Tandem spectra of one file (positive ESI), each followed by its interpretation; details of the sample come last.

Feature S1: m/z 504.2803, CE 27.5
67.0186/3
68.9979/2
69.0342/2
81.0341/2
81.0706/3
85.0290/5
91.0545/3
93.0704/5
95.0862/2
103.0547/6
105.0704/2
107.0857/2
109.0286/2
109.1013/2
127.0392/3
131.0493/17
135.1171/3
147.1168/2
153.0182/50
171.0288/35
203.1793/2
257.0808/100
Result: Tentative composition C24H42NO10+. Confidence 0.83.
Peak assignments: m/z 85.0290 C4H5O2+; m/z 93.0704 C7H9+; m/z 103.0547 C8H7+; m/z 131.0493 C9H7O+; m/z 153.0182 C7H5O4+; m/z 171.0288 C7H7O5+; m/z 257.0808 C15H13O4+

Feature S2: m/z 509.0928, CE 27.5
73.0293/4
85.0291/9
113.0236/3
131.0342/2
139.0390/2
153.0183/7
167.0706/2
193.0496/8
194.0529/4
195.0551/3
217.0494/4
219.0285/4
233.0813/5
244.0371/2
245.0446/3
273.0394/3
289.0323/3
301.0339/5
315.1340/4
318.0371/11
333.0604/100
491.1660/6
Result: Tentatively COc1c(O)cc(-c2oc3cc(O)cc(O)c3c(=O)c2OC2OC(C(=O)O)C(O)C(O)C2O)cc1O or a related isomer (C22H20O14, [M+H]+). Likely class: Flavonoids. Confidence 0.52.
Peak assignments: m/z 85.0291 C4H5O2+; m/z 153.0183 C7H5O4+; m/z 193.0496 C10H9O4+; m/z 233.0813 C13H13O4+; m/z 301.0339 C15H9O7+; m/z 318.0371 C15H10O8+•; m/z 333.0604 C16H13O8+ (loss of C6H8O6)

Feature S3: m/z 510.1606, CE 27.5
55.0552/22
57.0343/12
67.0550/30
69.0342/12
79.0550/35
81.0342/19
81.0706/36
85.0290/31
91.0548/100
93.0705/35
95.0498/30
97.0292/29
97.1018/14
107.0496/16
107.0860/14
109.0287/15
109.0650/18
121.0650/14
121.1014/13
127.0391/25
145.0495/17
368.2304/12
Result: Tentative composition C23H28NO12+. Confidence 0.66.
Peak assignments: m/z 55.0552 C4H7+; m/z 57.0343 C3H5O+; m/z 67.0550 C5H7+; m/z 69.0342 C4H5O+; m/z 79.0550 C6H7+; m/z 81.0342 C5H5O+; m/z 81.0706 C6H9+; m/z 85.0290 C4H5O2+; m/z 91.0548 C7H7+; m/z 93.0705 C7H9+; m/z 95.0498 C6H7O+; m/z 97.0292 C5H5O2+; m/z 97.1018 C7H13+; m/z 107.0496 C7H7O+; m/z 107.0860 C8H11+; m/z 109.0287 C6H5O2+; m/z 109.0650 C7H9O+; m/z 121.0650 C8H9O+; m/z 121.1014 C9H13+; m/z 127.0391 C6H7O3+; m/z 145.0495 C6H9O4+

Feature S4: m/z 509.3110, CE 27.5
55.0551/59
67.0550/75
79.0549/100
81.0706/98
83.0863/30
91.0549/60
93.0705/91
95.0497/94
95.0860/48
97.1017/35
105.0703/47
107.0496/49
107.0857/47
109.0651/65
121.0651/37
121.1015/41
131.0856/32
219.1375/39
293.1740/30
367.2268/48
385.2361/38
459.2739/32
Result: Tentative composition C28H45O8+. Confidence 0.78.
Peak assignments: m/z 55.0551 C4H7+; m/z 67.0550 C5H7+; m/z 79.0549 C6H7+; m/z 81.0706 C6H9+; m/z 83.0863 C6H11+; m/z 91.0549 C7H7+; m/z 93.0705 C7H9+; m/z 95.0497 C6H7O+; m/z 95.0860 C7H11+; m/z 97.1017 C7H13+; m/z 105.0703 C8H9+; m/z 107.0496 C7H7O+; m/z 107.0857 C8H11+; m/z 109.0651 C7H9O+; m/z 121.0651 C8H9O+; m/z 121.1015 C9H13+; m/z 131.0856 C10H11+; m/z 219.1375 C14H19O2+; m/z 293.1740 C17H25O4+; m/z 459.2739 C27H39O6+ (loss of CH6O2)

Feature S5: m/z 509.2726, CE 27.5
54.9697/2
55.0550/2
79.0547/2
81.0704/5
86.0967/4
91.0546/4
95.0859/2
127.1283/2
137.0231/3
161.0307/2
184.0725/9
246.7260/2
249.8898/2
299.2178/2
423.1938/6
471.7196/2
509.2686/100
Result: By mass alone: 137.0231 C7H5O3+, 95.0859 C7H11+, 91.0546 C7H7+, 86.0967 C5H12N+, 81.0704 C6H9+, 79.0547 C6H7+. Commonly read as 91.0546 (benzyl or tropylium), though other structures fit.

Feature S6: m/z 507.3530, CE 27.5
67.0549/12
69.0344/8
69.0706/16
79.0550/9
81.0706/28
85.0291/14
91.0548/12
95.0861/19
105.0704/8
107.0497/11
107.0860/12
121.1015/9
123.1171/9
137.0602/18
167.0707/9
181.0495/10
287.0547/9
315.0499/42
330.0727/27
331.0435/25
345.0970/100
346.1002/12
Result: By mass alone: 167.0707 C9H11O3+, 137.0602 C8H9O2+, 123.1171 C9H15+, 121.1015 C9H13+, 107.0860 C8H11+, 105.0704 C8H9+, 91.0548 C7H7+.

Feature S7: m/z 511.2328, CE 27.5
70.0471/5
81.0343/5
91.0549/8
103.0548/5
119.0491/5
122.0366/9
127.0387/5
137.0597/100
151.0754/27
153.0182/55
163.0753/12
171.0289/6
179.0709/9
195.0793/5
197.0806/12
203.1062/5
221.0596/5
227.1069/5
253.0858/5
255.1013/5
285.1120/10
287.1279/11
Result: Tentative composition C29H35O8+. Confidence 0.69.
Peak assignments: m/z 81.0343 C5H5O+; m/z 91.0549 C7H7+; m/z 103.0548 C8H7+; m/z 119.0491 C8H7O+; m/z 127.0387 C6H7O3+; m/z 137.0597 C8H9O2+; m/z 151.0754 C9H11O2+; m/z 153.0182 C7H5O4+; m/z 163.0753 C10H11O2+; m/z 171.0289 C7H7O5+; m/z 179.0709 C10H11O3+; m/z 197.0806 C10H13O4+; m/z 203.1062 C13H15O2+; m/z 221.0596 C15H9O2+; m/z 227.1069 C15H15O2+; m/z 253.0858 C16H13O3+; m/z 255.1013 C16H15O3+; m/z 285.1120 C17H17O4+; m/z 287.1279 C17H19O4+

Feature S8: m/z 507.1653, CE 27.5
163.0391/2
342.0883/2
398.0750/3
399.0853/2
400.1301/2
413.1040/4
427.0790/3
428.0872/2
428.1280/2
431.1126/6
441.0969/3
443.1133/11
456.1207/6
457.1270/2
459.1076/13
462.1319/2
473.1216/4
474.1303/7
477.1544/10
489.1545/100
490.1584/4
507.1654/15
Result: Losses from the precursor: H2O to 489.1545, CH2O to 477.1544.

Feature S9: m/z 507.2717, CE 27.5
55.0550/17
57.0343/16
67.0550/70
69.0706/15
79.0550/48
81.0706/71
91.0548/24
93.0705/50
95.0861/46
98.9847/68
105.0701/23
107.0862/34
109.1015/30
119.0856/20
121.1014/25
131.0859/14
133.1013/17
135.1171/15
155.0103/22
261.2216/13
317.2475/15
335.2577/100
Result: Probably LPG 18:3, C24H43O9P, as [M+H]+. Confidence 0.89.
Peak assignments: m/z 55.0550 C4H7+; m/z 57.0343 C3H5O+; m/z 67.0550 C5H7+; m/z 69.0706 C5H9+; m/z 79.0550 C6H7+; m/z 81.0706 C6H9+; m/z 91.0548 C7H7+; m/z 93.0705 C7H9+; m/z 95.0861 C7H11+; m/z 98.9847 H4O4P+; m/z 105.0701 C8H9+; m/z 107.0862 C8H11+; m/z 109.1015 C8H13+; m/z 119.0856 C9H11+; m/z 121.1014 C9H13+; m/z 131.0859 C10H11+; m/z 133.1013 C10H13+; m/z 135.1171 C10H15+; m/z 155.0103 C3H8O5P+; m/z 261.2216 C18H29O+; m/z 317.2475 C21H33O2+ (loss of C3H11O7P); m/z 335.2577 C21H35O3+ (loss of C3H9O6P)

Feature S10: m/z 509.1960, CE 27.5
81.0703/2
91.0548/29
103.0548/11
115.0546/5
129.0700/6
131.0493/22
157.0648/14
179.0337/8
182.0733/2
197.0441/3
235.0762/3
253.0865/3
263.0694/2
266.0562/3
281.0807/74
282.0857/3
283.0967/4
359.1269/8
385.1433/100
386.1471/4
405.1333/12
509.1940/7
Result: By mass alone: 129.0700 C10H9+, 115.0546 C9H7+.

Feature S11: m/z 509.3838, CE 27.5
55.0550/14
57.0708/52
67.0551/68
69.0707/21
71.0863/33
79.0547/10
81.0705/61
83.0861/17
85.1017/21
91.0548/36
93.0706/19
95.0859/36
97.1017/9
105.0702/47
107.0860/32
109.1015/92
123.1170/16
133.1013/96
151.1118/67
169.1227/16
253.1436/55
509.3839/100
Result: Likely formula C30H52O6 ([M+H]+, ion C30H53O6+). Confidence 0.81.
Peak assignments: m/z 55.0550 C4H7+; m/z 57.0708 C4H9+; m/z 67.0551 C5H7+; m/z 69.0707 C5H9+; m/z 71.0863 C5H11+; m/z 79.0547 C6H7+; m/z 81.0705 C6H9+; m/z 83.0861 C6H11+; m/z 85.1017 C6H13+; m/z 91.0548 C7H7+; m/z 93.0706 C7H9+; m/z 95.0859 C7H11+; m/z 97.1017 C7H13+; m/z 105.0702 C8H9+; m/z 107.0860 C8H11+; m/z 109.1015 C8H13+; m/z 123.1170 C9H15+; m/z 133.1013 C10H13+; m/z 151.1118 C10H15O+; m/z 169.1227 C10H17O2+; m/z 253.1436 C14H21O4+; m/z 509.3839 precursor

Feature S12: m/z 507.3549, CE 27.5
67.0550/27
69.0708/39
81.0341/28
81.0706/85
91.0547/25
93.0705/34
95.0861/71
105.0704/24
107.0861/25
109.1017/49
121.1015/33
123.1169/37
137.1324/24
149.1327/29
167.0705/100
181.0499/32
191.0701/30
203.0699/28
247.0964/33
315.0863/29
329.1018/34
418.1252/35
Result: By mass alone: 167.0705 C9H11O3+, 149.1327 C11H17+, 137.1324 C10H17+, 123.1169 C9H15+, 121.1015 C9H13+, 109.1017 C8H13+, 107.0861 C8H11+, 105.0704 C8H9+, 95.0861 C7H11+, 91.0547 C7H7+. Commonly read as 91.0547 (benzyl or tropylium), though other structures fit.

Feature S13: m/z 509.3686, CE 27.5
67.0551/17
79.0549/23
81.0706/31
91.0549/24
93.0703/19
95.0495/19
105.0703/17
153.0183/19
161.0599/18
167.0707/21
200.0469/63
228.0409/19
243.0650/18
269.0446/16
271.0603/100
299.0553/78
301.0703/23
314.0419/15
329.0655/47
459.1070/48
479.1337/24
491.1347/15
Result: By mass alone: 167.0707 C9H11O3+, 105.0703 C8H9+, 95.0495 C6H7O+, 93.0703 C7H9+.

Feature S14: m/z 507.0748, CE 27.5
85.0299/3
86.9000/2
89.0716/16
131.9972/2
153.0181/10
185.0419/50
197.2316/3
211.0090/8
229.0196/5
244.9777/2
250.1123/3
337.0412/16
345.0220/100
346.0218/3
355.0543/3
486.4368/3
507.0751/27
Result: Tentatively O=C(Oc1cc(C(=O)OC2OC(CO)C(O)C(O)C2O)cc(O)c1O)c1cc(O)c(O)c(O)c1 or a related isomer (C20H20O14, [M+Na]+). Confidence 0.51.
Possible structures for C20H20O14 [M+Na]+ (probability): O=C(Oc1cc(C(=O)OC2OC(CO)C(O)C(O)C2O)cc(O)c1O)c1cc(O)c(O)c(O)c1, p=12%; something else, p=88%
Peak assignments: m/z 153.0181 C7H5O4+; m/z 185.0419 C6H10NaO5+; m/z 211.0090 C5H7O9+; m/z 229.0196 C5H9O10+; m/z 337.0412 C11H13O12+ (loss of C9H7NaO2); m/z 345.0220 C14H10NaO9+ (loss of C6H10O5); m/z 507.0751 precursor

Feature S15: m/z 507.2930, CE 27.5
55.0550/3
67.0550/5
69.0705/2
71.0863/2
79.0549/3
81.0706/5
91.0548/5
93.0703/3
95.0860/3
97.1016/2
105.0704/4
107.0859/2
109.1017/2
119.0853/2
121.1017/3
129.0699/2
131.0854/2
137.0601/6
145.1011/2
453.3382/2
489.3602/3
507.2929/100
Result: By mass alone: 145.1011 C11H13+, 137.0601 C8H9O2+, 131.0854 C10H11+, 129.0699 C10H9+, 121.1017 C9H13+, 119.0853 C9H11+, 109.1017 C8H13+, 107.0859 C8H11+, 105.0704 C8H9+, 97.1016 C7H13+, 95.0860 C7H11+, 93.0703 C7H9+.

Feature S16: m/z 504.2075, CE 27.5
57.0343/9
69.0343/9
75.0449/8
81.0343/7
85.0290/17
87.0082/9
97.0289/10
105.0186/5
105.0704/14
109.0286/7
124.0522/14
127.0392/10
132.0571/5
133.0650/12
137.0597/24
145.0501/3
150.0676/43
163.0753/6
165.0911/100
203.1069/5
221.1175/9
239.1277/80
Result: Likely formula C22H30O12 ([M+NH4]+, ion C22H34NO12+). Confidence 0.78.
Peak assignments: m/z 57.0343 C3H5O+; m/z 69.0343 C4H5O+; m/z 75.0449 C3H7O2+; m/z 81.0343 C5H5O+; m/z 85.0290 C4H5O2+; m/z 87.0082 C3H3O3+; m/z 97.0289 C5H5O2+; m/z 105.0186 C3H5O4+; m/z 105.0704 C8H9+; m/z 109.0286 C6H5O2+; m/z 124.0522 C7H8O2+•; m/z 127.0392 C6H7O3+; m/z 133.0650 C9H9O+; m/z 137.0597 C8H9O2+; m/z 150.0676 C9H10O2+•; m/z 163.0753 C10H11O2+; m/z 165.0911 C10H13O2+; m/z 203.1069 C13H15O2+; m/z 221.1175 C13H17O3+; m/z 239.1277 C13H19O4+

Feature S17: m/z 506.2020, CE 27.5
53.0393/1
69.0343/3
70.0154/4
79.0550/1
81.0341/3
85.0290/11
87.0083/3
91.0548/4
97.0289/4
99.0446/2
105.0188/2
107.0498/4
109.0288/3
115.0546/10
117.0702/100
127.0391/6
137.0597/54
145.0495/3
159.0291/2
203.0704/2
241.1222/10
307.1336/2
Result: Tentative composition C25H32NO10+. The call may need more than this one scan. Confidence 0.73.
Peak assignments: m/z 85.0290 C4H5O2+; m/z 97.0289 C5H5O2+; m/z 107.0498 C7H7O+; m/z 115.0546 C9H7+; m/z 117.0702 C9H9+; m/z 127.0391 C6H7O3+; m/z 137.0597 C8H9O2+; m/z 241.1222 C16H17O2+

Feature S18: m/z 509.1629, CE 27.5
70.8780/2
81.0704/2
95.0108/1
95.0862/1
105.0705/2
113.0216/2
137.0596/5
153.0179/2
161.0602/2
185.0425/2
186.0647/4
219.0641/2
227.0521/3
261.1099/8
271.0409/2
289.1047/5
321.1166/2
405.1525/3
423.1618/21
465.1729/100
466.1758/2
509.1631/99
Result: Likely formula C22H30O12 ([M+Na]+, ion C22H30NaO12+). Confidence 0.84.
Peak assignments: m/z 137.0596 C8H9O2+; m/z 261.1099 C13H18NaO4+; m/z 289.1047 C14H18NaO5+; m/z 423.1618 C19H28NaO9+ (loss of C3H2O3); m/z 465.1729 C21H30NaO10+ (loss of CO2); m/z 509.1631 precursor

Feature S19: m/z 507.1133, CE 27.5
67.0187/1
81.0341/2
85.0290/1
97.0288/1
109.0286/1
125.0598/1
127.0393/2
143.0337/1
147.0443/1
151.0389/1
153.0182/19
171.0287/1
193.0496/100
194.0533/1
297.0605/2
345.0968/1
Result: Tentatively Cc1cc(=O)c2c(O)cc(OC3OC(COC(=O)c4cc(O)c(O)c(O)c4)C(O)C(O)C3O)cc2o1 or a related isomer (C23H22O13, [M+H]+). Likely class: Organooxygen compounds. Confidence 0.56.
Possible structures for C23H22O13 [M+H]+ (probability): Cc1cc(=O)c2c(O)cc(OC3OC(COC(=O)c4cc(O)c(O)c(O)c4)C(O)C(O)C3O)cc2o1, p=56%; COc1cc2ccc(=O)oc2cc1OC1OC(COC(=O)c2cc(O)c(O)c(O)c2)C(O)C(O)C1O, p=5%; something else, p=39%
Peak assignments: m/z 153.0182 C7H5O4+; m/z 193.0496 C10H9O4+

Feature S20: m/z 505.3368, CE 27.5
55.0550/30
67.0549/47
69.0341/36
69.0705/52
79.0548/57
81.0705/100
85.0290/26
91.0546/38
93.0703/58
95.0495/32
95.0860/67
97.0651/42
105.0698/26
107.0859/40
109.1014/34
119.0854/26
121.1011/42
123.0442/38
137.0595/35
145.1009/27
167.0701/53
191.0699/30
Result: By mass alone: 145.1009 C11H13+, 123.0442 C7H7O2+, 121.1011 C9H13+, 119.0854 C9H11+, 109.1014 C8H13+, 107.0859 C8H11+, 105.0698 C8H9+, 97.0651 C6H9O+, 95.0860 C7H11+, 95.0495 C6H7O+, 93.0703 C7H9+, 91.0546 C7H7+, 85.0290 C4H5O2+. Commonly read as 91.0546 (benzyl or tropylium), though other structures fit.

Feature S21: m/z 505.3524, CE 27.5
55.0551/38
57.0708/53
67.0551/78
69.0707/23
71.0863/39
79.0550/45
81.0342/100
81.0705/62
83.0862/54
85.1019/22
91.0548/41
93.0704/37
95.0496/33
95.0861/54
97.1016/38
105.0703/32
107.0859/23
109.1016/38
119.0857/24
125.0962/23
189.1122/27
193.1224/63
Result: By mass alone: 125.0962 C8H13O+, 119.0857 C9H11+, 109.1016 C8H13+, 107.0859 C8H11+, 105.0703 C8H9+, 97.1016 C7H13+, 95.0496 C6H7O+.

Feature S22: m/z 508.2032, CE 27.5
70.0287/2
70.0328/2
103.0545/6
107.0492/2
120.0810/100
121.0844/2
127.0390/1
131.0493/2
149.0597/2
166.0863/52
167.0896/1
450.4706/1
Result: Ranked ion formulas (unconfirmed): C21H34NO13+, score 0.68. The first would be C21H30O13 as [M+NH4]+. Assuming C21H34NO13+: main product ions: 166.0863 C9H12NO2+, 103.0545 C8H7+.

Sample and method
Organism listed for the study: Indigofera bungeana
Acquired on: Q Exactive
Data set: Reference metabolome of Indigofera bungeana, several tissues, redundant spectra removed
